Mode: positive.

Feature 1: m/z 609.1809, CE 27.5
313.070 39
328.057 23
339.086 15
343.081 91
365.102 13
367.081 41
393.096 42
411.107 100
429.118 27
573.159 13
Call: Likely formula C28H32O15 ([M+H]+, ion C28H33O15+).

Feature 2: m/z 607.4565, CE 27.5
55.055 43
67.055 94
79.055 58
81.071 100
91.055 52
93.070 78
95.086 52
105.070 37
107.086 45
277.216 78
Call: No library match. No confident formula. Small ions: 107.086 C8H11+, 105.070 C8H9+, 95.086 C7H11+, 93.070 C7H9+, 91.055 C7H7+.

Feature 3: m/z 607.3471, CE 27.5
67.055 76 C5H7+
79.055 46 C6H7+
81.034 77 C5H5O+
81.070 100 C6H9+
91.055 41 C7H7+
93.070 60 C7H9+
95.086 27 C7H11+
105.070 26 C8H9+
107.086 30 C8H11+
607.348 96 precursor
Call: Ion formula probably C33H51O10+.

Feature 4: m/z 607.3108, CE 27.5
67.055 32 C5H7+
79.055 24 C6H7+
81.034 27 C5H5O+
81.071 35 C6H9+
91.055 21 C7H7+
93.070 30 C7H9+
95.086 25 C7H11+
105.070 17 C8H9+
167.034 18 C8H7O4+
185.044 100 C8H9O5+
Call: Likely formula C32H46O11 ([M+H]+, ion C32H47O11+).

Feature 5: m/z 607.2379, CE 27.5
85.029 19 C4H5O2+
167.070 100 C9H11O3+
175.075 48 C11H11O2+
187.075 28 C12H11O2+
321.112 22
326.114 19
340.130 18
341.138 52
352.130 18
353.138 22 C21H21O5+
Call: Tentatively Woorenoside II, COc1cc(C2Oc3c(OC)cc(C=CCOC4OC(CO)C(O)C(O)C4O)cc3C2COC(C)=O)cc(OC)c1OC or a related isomer (C30H38O13, [M+H]+). Likely class: 2-arylbenzofuran flavonoids.

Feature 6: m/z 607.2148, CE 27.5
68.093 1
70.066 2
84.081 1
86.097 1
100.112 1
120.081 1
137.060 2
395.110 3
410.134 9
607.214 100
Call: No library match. No confident formula. Small ions: 120.081 C8H10N+, 100.112 C6H14N+, 86.097 C5H12N+, 84.081 C5H10N+.

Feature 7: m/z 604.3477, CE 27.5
67.055 87 C5H7+
79.055 58 C6H7+
81.034 58 C5H5O+
81.071 75 C6H9+
91.055 63 C7H7+
93.071 56 C7H9+
95.086 60 C7H11+
105.070 48 C8H9+
107.086 49 C8H11+
147.044 100 C9H7O2+
Call: Likely formula C33H46O9 ([M+NH4]+, ion C33H50NO9+).

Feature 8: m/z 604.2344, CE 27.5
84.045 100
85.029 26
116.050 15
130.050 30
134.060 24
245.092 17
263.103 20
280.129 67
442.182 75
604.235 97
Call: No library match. Ranked ion formulas (unconfirmed): C25H38N3O14+, score 0.70. Assuming C25H38N3O14+: assigned ions: 442.182 C19H28N3O9+, 280.129 C13H18N3O4+, 263.103 C13H15N2O4+, 245.092 C13H13N2O3+, 134.060 C8H8NO+, 130.050 C5H8NO3+, 116.050 C8H6N+, 85.029 C4H5O2+, 84.045 C4H6NO+. Mass differences fit C6H10O5 to 442.182, C12H20O10 to 280.129.

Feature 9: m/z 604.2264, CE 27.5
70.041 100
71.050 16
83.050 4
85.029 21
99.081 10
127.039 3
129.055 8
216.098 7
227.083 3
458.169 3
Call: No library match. No confident formula. Small ions: 129.055 C6H9O3+, 99.081 C6H11O+, 85.029 C4H5O2+.

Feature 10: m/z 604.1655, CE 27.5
71.050 15 C4H7O+
85.029 15 C4H5O2+
299.055 38
300.062 20
313.070 27
329.065 20
359.076 21 C18H15O8+
422.087 27 C22H16NO8+ (loss of C6H14O6)
440.097 28 C22H18NO9+ (loss of C6H12O5)
458.108 100 C19H22O13+•
Call: Likely formula C28H29NO14 ([M+H]+, ion C28H30NO14+). Likely class: Flavonoids.

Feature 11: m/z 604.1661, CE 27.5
85.029 19 C4H5O2+
137.023 17 C7H5O3+
299.055 24 C16H11O6+
300.063 17 C16H12O6+•
311.055 28 C17H11O6+
329.065 39 C17H13O7+
422.087 16
440.097 29 C22H18NO9+ (loss of C6H12O5)
458.108 100 C22H20NO10+ (loss of C6H10O4)
604.165 21 precursor
Call: Likely formula C28H29NO14 ([M+H]+, ion C28H30NO14+). Likely class: Flavonoids.

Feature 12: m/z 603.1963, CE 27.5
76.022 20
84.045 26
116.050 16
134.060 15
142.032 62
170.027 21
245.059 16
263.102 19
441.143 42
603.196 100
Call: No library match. Ranked ion formulas (unconfirmed): C24H35N4O12S+, score 0.11. Small ions: 134.060 C8H8NO+, 116.050 C8H6N+, 84.045 C4H6NO+.

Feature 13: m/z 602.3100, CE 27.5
79.055 24 C6H7+
81.071 21 C6H9+
93.070 30 C7H9+
95.086 22 C7H11+
107.086 21 C8H11+
116.017 24 C4H6NOS+
162.022 39 C5H8NO3S+
179.048 19 C5H11N2O3S+
277.216 100 C18H29O2+
370.241 22 C20H36NO3S+
Call: Likely formula C28H47N3O9S ([M+H]+, ion C28H48N3O9S+). Likely class: Carboxylic acids and derivatives.

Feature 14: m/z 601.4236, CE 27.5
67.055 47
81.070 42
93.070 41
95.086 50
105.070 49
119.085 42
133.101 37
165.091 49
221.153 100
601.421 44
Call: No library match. No confident formula. Small ions: 133.101 C10H13+, 119.085 C9H11+, 105.070 C8H9+, 95.086 C7H11+, 93.070 C7H9+, 81.070 C6H9+.

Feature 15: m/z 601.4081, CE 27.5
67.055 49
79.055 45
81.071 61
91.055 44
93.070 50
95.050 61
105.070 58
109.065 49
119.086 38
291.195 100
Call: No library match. No confident formula. Small ions: 119.086 C9H11+, 109.065 C7H9O+, 105.070 C8H9+, 95.050 C6H7O+, 93.070 C7H9+, 91.055 C7H7+, 81.071 C6H9+.

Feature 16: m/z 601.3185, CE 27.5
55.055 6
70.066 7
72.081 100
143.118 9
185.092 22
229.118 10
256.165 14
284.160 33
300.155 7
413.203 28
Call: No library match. No confident formula. Small ions: 143.118 C7H15N2O+.

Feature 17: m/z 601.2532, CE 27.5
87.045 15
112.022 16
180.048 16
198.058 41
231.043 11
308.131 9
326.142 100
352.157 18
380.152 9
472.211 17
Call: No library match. Ranked ion formulas (unconfirmed): C26H41N4O10S+, score 0.26. Mass differences fit C5H7NO3 to 472.211. Small ions: 87.045 C4H7O2+.

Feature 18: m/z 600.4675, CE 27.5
57.071 100 C4H9+
59.050 14 C3H7O+
71.086 62 C5H11+
85.102 54 C6H13+
89.060 88 C4H9O2+
99.117 9 C7H15+
107.086 9 C8H11+
133.086 71 C6H13O3+
177.112 28 C8H17O4+
371.228 17 C16H35O9+
Call: [M+NH4]+ of C30H62O10; probably Polidocanol, CCCCCCCCCCCCOCCOCCOCCOCCOCCOCCOCCOCCOCCO or a near isomer. Likely class: Organooxygen compounds.
Possible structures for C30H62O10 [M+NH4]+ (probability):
Polidocanol, CCCCCCCCCCCCOCCOCCOCCOCCOCCOCCOCCOCCOCCO 0.90
other 0.10

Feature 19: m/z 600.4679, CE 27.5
57.071 100 C4H9+
59.050 30 C3H7O+
71.086 96 C5H11+
85.102 92 C6H13+
89.060 62 C4H9O2+
99.117 13 C7H15+
133.086 52 C6H13O3+
177.112 18 C8H17O4+
199.206 24 C13H27O+
327.201 18 C14H31O8+
Call: [M+NH4]+ of C30H62O10; probably Polidocanol, CCCCCCCCCCCCOCCOCCOCCOCCOCCOCCOCCOCCOCCO or a near isomer. Likely class: Organooxygen compounds.
Possible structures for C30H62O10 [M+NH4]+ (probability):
Polidocanol, CCCCCCCCCCCCOCCOCCOCCOCCOCCOCCOCCOCCOCCO 0.88
other 0.12

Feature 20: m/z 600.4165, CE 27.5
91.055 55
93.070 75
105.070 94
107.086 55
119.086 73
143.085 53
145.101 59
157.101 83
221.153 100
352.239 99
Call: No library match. No confident formula. Small ions: 157.101 C12H13+, 145.101 C11H13+, 143.085 C11H11+, 119.086 C9H11+, 107.086 C8H11+, 105.070 C8H9+, 93.070 C7H9+, 91.055 C7H7+.

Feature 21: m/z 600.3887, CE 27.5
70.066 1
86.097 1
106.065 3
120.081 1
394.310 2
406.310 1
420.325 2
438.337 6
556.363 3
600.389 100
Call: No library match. No confident formula. Mass differences fit C6H10O5 to 438.337. Small ions: 120.081 C8H10N+, 106.065 C7H8N+, 86.097 C5H12N+.

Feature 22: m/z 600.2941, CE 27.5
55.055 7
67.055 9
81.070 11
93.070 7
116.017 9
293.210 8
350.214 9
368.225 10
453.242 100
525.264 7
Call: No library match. No confident formula. Small ions: 93.070 C7H9+, 81.070 C6H9+.

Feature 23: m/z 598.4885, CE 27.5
57.071 100 C4H9+
59.050 43 C3H7O+
71.086 83 C5H11+
85.102 67 C6H13+
89.060 24
99.117 11 C7H15+
117.091 12 C6H13O2+
155.179 7 C11H23+
213.221 13 C14H29O+
271.263 14
Call: Tentatively CCCCCCCCCCCCCCCOCCOCCOCCOCCOCCOCCOCCOCCO or a related isomer (C31H64O9, [M+NH4]+). Likely class: Organooxygen compounds.
Possible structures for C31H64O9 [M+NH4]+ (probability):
CCCCCCCCCCCCOCC(C)OCC(C)OCC(C)OCCOCCOCCOCCOCCO 0.20
CCCCCCCCCCCCCCCOCCOCCOCCOCCOCCOCCOCCOCCO 0.12
CCCCCCCCCCCCCOCC(C)OCC(C)OCCOCCOCCOCCOCCOCCO 0.06
other 0.62

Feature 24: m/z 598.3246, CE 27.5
55.055 27 C4H7+
67.055 75 C5H7+
69.071 30 C5H9+
81.070 77 C6H9+
93.070 33 C7H9+
95.086 80 C7H11+
109.102 41 C8H13+
245.226 64 C18H29+
263.237 100 C18H31O+
337.273 55
Call: A weak lead: SQMG 18:2, C27H48O11S, [M+NH4]+.

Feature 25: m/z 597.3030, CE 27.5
55.055 13 C4H7+
67.055 40 C5H7+
69.071 19 C5H9+
79.055 14 C6H7+
81.070 45 C6H9+
93.070 16 C7H9+
95.086 36 C7H11+
98.985 42 H4O4P+
155.010 22 C3H8O5P+
337.273 100 C21H37O3+
Call: A weak lead: LPI 18:2, C27H49O12P, [M+H]+.

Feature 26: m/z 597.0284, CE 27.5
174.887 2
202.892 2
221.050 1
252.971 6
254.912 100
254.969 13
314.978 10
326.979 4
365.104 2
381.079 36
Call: Reads as inorganic or metal-containing ion.

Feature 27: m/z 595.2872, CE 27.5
67.055 41 C5H7+
79.055 22 C6H7+
81.070 42 C6H9+
91.055 16 C7H7+
93.070 35 C7H9+
95.086 29 C7H11+
98.985 18 H4O4P+
121.101 17 C9H13+
287.055 31 C15H11O6+
335.258 100
Call: Composition C27H48O12P+; not identified further. Likely class: Glycerophospholipids.

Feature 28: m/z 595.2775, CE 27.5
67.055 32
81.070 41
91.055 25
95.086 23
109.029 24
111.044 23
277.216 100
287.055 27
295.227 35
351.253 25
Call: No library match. Ranked ion formulas (unconfirmed): C27H47O12S+, score 0.74. Top candidate: [M+H]+ of C27H46O12S. Assuming C27H47O12S+: fragment formulas: 351.253 C21H35O4+, 295.227 C18H31O3+, 287.055 C15H11O6+, 277.216 C18H29O2+, 111.044 C6H7O2+, 109.029 C6H5O2+, 95.086 C7H11+, 91.055 C7H7+, 81.070 C6H9+, 67.055 C5H7+.

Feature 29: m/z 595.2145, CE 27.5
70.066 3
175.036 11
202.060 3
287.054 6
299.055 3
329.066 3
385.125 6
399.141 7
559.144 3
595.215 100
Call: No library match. No confident formula.

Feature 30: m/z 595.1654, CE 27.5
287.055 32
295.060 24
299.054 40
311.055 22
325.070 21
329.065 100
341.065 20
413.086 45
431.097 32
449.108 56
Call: Composition C27H31O15+; not identified further.

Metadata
Source given for the study: Passiflora edulis
MS platform: Q Exactive
Dataset: Reference metabolome of Passiflora edulis, several tissues, redundant spectra removed
